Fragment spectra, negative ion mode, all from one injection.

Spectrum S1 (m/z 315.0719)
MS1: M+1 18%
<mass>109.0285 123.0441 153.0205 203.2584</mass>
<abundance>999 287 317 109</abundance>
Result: Ion C13H15O9-, likely [M-H]- of C13H16O9; structure open. This scan alone may not settle the call. RT 1.6 min. Energy setting: 30.
Possible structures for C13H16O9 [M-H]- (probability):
  Protocatechuic acid 4-O-beta-glucoside, O=C(O)c1ccc(OC2OC(CO)C(O)C(O)C2O)c(O)c1, p=0.28
  Protocatechuic acid 3-glucoside, O=C(O)c1ccc(O)c(OC2OC(CO)C(O)C(O)C2O)c1, p=0.15
  Gentisoyl glucoside, O=C(OC1OC(CO)C(O)C(O)C1O)c1cc(O)ccc1O, p=0.11
  O=C(O)c1ccc(O)cc1OC1OC(CO)C(O)C(O)C1O, p=0.04
  other, p=0.42
Fragment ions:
  109.0285 C6H5O2-
  123.0441 C7H7O2-

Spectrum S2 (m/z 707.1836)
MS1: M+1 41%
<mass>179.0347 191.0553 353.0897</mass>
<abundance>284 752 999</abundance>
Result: Ion formula C32H35O18-; adduct and structure open. RT 1.6 min. Energy setting: 30.
Fragment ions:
  179.0347 C9H7O4-
  191.0553 C7H11O6-

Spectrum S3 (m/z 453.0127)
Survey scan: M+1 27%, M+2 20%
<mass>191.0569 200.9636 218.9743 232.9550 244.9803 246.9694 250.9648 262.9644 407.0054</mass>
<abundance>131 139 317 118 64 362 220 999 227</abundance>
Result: Reads as inorganic or metal-containing ion. RT 1.5 min. Energy setting: 30.

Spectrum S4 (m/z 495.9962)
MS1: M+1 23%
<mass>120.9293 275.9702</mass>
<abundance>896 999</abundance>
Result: Reads as inorganic or metal-containing ion. This scan alone may not settle the call. RT 1.5 min. Energy setting: 30.

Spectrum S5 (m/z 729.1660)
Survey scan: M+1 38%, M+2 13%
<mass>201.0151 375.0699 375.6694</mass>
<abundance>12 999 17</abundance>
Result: Ion formula C32H34NaO18-; adduct and structure open. Another ion of the same compound would help confirm this. RT 1.5 min. Energy setting: 30.
Fragment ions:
  375.0699 C16H16NaO9-

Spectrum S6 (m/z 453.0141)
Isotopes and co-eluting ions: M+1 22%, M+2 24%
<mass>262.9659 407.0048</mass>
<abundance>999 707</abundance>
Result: Reads as inorganic or metal-containing ion. This scan alone may not settle the call. RT 1.7 min. Energy setting: 30.

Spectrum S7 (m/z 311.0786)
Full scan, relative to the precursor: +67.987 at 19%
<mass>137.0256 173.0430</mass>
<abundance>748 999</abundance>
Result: Tentative composition C14H15O8-. This scan alone may not settle the call. Much of the strong signal is not assigned to this ion. RT 1.7 min. Energy setting: 30.

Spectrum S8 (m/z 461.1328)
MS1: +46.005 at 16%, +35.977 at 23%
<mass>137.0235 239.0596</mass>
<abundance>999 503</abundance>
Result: Tentatively O=C(OCC1OC(OC2(CO)OC(CO)C(O)C2O)C(O)C(O)C1O)c1ccc(O)cc1 or a related isomer (C19H26O13, [M-H]-). RT 1.9 min. Energy setting: 30.
Possible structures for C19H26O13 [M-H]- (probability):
  O=C(OCC1OC(OC2(CO)OC(CO)C(O)C2O)C(O)C(O)C1O)c1ccc(O)cc1, p=0.23
  other, p=0.77
Fragment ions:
  137.0235 C7H5O3-

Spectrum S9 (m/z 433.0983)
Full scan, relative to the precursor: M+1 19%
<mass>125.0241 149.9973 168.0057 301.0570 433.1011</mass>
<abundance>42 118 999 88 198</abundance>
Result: Tentative composition C17H21O13-. RT 1.3 min. Energy setting: 30.
Fragment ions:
  125.0241 C6H5O3-
  168.0057 C7H4O5-•
  301.0570 C12H13O9-
  433.1011 C17H21O13- (precursor)

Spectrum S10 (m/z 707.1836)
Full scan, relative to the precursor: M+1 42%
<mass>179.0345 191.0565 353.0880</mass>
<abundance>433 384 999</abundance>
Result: Ion formula C32H35O18-; adduct and structure open. RT 1.3 min. Energy setting: 30.
Fragment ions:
  179.0345 C9H7O4-
  191.0565 C7H11O6-
  353.0880 C16H17O9-

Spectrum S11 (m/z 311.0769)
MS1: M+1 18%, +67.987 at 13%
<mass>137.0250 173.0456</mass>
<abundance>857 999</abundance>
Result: Ion formula C14H15O8-; adduct and structure open. Likely class: Organooxygen compounds. RT 1.7 min. Energy setting: 30.
Fragment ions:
  137.0250 C7H5O3-
  173.0456 C7H9O5-

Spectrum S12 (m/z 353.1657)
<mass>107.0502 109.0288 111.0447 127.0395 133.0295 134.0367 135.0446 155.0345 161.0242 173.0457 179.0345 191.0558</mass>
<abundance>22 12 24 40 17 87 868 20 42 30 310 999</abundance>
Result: Candidate ion formulas, none certain: C15H29O7S- 0.34. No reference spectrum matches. The spectrum may be mixed. RT 1.5 min. Energy setting: 30.

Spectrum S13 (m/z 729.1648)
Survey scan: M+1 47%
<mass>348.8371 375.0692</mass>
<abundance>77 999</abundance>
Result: Tentative composition C32H34NaO18-. Another ion of the same compound would help confirm this. RT 1.3 min. Energy setting: 30.
Fragment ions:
  375.0692 C16H16NaO9-

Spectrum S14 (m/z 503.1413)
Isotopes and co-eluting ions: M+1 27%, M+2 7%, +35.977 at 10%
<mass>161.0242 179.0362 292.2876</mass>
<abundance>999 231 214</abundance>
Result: Ion C21H27O14-, likely [M-H]- of C21H28O14; structure open. RT 1.2 min. Energy setting: 30.
Possible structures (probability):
  O=C(C=Cc1ccc(O)c(O)c1)OC1C(OC2(CO)OC(CO)C(O)C2O)OC(CO)C(O)C1O as [M-H]-, p=0.30
  CC(=O)OCC(COC(=O)C=Cc1ccc(O)c(O)c1)OC1OC(CO)C(O)C(O)C1O as [M+HCOO]-, p=0.13
  O=C(C=Cc1ccc(O)c(O)c1)OCC1OC(OC2C(O)OC(CO)C(O)C2O)C(O)C(O)C1O as [M-H]-, p=0.04
  other, p=0.53
Fragment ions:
  161.0242 C9H5O3-

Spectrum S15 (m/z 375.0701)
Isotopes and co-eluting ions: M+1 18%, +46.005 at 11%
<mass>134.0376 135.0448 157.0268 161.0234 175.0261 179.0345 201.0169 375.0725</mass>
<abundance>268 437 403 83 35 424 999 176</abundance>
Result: Likely Chlorogenic Acid, O=C(C=Cc1ccc(O)c(O)c1)OC1CC(O)(C(=O)O)CC(O)C1O or a close isomer (C16H18O9, [M+Na-2H]-). Likely class: Cinnamic acids and derivatives. Another ion of the same compound would help confirm this. RT 1.6 min. Energy setting: 30.
Fragment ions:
  134.0376 C8H6O2-•
  135.0448 C8H7O2-
  157.0268 C8H6NaO2-
  161.0234 C9H5O3-
  179.0345 C9H7O4-
  201.0169 C9H6NaO4-
  375.0725 C16H16NaO9- (precursor)

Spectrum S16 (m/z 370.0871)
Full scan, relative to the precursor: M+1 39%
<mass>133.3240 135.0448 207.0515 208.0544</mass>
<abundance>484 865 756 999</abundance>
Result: Ion C16H17O10-, likely [M-H]- of C16H18O10; structure open. The selected precursor is its M+1 isotope peak. RT 1.3 min. Energy setting: 30.

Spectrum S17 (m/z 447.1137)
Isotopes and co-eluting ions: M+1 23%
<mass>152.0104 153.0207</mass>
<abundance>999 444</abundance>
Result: Tentatively O=C(O)c1cc(OC2OC(CO)C(O)C(O)C2OC2OCC(O)(CO)C2O)ccc1O or a related isomer (C18H24O13, [M-H]-). Likely class: Organooxygen compounds. This scan alone may not settle the call. RT 1.7 min. Energy setting: 30.
Fragment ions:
  152.0104 C7H4O4-•

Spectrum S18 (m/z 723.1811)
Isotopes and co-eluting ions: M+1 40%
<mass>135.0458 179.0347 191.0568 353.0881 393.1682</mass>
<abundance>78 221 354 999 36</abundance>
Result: Tentative composition C32H35O19-. Likely class: Organooxygen compounds. RT 1.5 min. Energy setting: 30.
Fragment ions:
  135.0458 C8H7O2-
  179.0347 C9H7O4-
  191.0568 C7H11O6-
  353.0881 C16H17O9-

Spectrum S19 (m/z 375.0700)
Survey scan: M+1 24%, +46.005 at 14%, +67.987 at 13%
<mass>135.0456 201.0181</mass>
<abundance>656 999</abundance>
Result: Likely Chlorogenic Acid, O=C(C=Cc1ccc(O)c(O)c1)OC1CC(O)(C(=O)O)CC(O)C1O or a close isomer (C16H18O9, [M+Na-2H]-). Likely class: Cinnamic acids and derivatives. Another ion of the same compound would help confirm this. RT 1.8 min. Energy setting: 30.
Fragment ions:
  135.0456 C8H7O2-

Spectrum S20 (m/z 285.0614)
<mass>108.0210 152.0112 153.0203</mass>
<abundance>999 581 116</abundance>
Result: Tentatively O=C(O)c1cc(OC2OCC(O)C(O)C2O)ccc1O or a related isomer (C12H14O8, [M-H]-). Likely class: Organooxygen compounds. RT 1.6 min. Energy setting: 30.
Possible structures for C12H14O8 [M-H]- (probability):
  O=C(O)c1cc(OC2OCC(O)C(O)C2O)ccc1O, p=0.41
  2,3-dihydroxybenzoic acid, O=C(O)c1cccc(OC2OCC(O)C(O)C2O)c1O, p=0.04
  other, p=0.55
Fragment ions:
  108.0210 C6H4O2-•
  152.0112 C7H4O4-•

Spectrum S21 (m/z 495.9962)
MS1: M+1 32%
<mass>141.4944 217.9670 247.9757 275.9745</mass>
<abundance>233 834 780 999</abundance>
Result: Reads as inorganic or metal-containing ion. This scan alone may not settle the call. RT 1.3 min. Energy setting: 30.

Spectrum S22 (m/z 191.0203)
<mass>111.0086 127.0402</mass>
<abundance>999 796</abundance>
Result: Ion C6H7O7-, likely [M-H]- of C6H8O7; structure open. This scan alone may not settle the call. The spectrum may be mixed. RT 1.2 min. Energy setting: 30.
Possible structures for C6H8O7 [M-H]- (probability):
  Citric acid, O=C(O)CC(O)(CC(=O)O)C(=O)O, p=0.38
  Glucaro-1,4-lactone, O=C1OC(C(O)C(=O)O)C(O)C1O, p=0.12
  4,5-dehydro-glucuronic acid, O=C(O)C1=C(O)C(O)C(O)C(O)O1, p=0.04
  other, p=0.46
Fragment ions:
  111.0086 C5H3O3-

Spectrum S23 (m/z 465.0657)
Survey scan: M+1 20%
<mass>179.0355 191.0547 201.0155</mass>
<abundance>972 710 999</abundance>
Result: Tentative composition C18H16F3O11-. Another ion of the same compound would help confirm this. RT 1.6 min. Energy setting: 30.

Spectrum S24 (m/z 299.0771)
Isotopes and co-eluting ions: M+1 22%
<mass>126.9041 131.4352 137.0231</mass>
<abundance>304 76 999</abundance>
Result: Ion formula C13H15O8-; adduct and structure open. This scan alone may not settle the call. RT 1.7 min. Energy setting: 30.

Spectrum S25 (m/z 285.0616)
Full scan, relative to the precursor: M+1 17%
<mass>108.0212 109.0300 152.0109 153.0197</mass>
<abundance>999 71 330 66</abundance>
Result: Tentatively O=C(O)c1cc(OC2OCC(O)C(O)C2O)ccc1O or a related isomer (C12H14O8, [M-H]-). Likely class: Organooxygen compounds. RT 1.8 min. Energy setting: 30.
Possible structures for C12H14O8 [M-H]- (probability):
  O=C(O)c1cc(OC2OCC(O)C(O)C2O)ccc1O, p=0.41
  2,3-dihydroxybenzoic acid, O=C(O)c1cccc(OC2OCC(O)C(O)C2O)c1O, p=0.04
  other, p=0.55
Fragment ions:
  108.0212 C6H4O2-•
  109.0300 C6H5O2-
  152.0109 C7H4O4-•
  153.0197 C7H5O4-

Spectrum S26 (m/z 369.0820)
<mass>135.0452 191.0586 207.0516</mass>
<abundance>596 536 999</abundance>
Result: Ion C16H17O10-, likely [M-H]- of C16H18O10; structure open. This scan alone may not settle the call. RT 1.7 min. Energy setting: 30.
Possible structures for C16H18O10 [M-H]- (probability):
  O=C(C=Cc1ccc(O)c(O)c1)OC1CC(O)(C(=O)O)C(O)C(O)C1O, p=0.20
  O=C(C=Cc1ccc(O)c(O)c1)OC1C(O)C(O)CC(O)(C(=O)O)C1O (in silico), p=0.06
  other, p=0.74
Fragment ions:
  135.0452 C8H7O2-
  207.0516 C7H11O7-

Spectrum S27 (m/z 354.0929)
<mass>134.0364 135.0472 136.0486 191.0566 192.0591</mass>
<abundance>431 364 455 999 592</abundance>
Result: Likely Chlorogenic Acid, O=C(C=Cc1ccc(O)c(O)c1)OC1CC(O)(C(=O)O)CC(O)C1O or a close isomer (C16H18O9, [M-H]-). The selected precursor is its M+1 isotope peak. RT 1.8 min. Energy setting: 30.

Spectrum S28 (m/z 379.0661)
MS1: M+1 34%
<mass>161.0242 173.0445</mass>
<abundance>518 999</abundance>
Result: Ion C15H16NaO10-, likely [M-H+HCOONa]- of C14H16O8; structure open. Likely class: Organooxygen compounds. Another ion of the same compound would help confirm this. RT 1.8 min. Energy setting: 30.
Fragment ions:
  161.0242 C9H5O3-
  173.0445 C7H9O5-

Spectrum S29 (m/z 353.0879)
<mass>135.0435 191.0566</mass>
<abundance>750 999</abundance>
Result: Likely Chlorogenic Acid, O=C(C=Cc1ccc(O)c(O)c1)OC1CC(O)(C(=O)O)CC(O)C1O (C16H18O9, [M-H]-). Likely class: Cinnamic acids and derivatives. RT 1.2 min. Energy setting: 30.
Possible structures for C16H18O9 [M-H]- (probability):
  Chlorogenic Acid, O=C(C=Cc1ccc(O)c(O)c1)OC1CC(O)(C(=O)O)CC(O)C1O, p=0.84
  Cryptochlorogenic acid, O=C(C=Cc1ccc(O)c(O)c1)OC1C(O)CC(O)(C(=O)O)CC1O, p=0.04
  other, p=0.12
Fragment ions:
  191.0566 C7H11O6- quinate

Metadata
Sample origin: Ipomoea batatas
Instrument: Shimadzu LCMS-9030
Preparation in this study: Leaves ground in liquid nitrogen, extracted with 80% ice-cold methanol, sonicated, centrifuged, filtered (0.22 µm). Reversed-phase C18 UHPLC, Shimadzu LCMS-9030 qTOF, negative mode.
Method: reversed-phase C18, negative mode, Shimadzu LCMS-9030 qTOF
Extract: 80% methanol
Material: leaves
Strain: Atacama
Dataset: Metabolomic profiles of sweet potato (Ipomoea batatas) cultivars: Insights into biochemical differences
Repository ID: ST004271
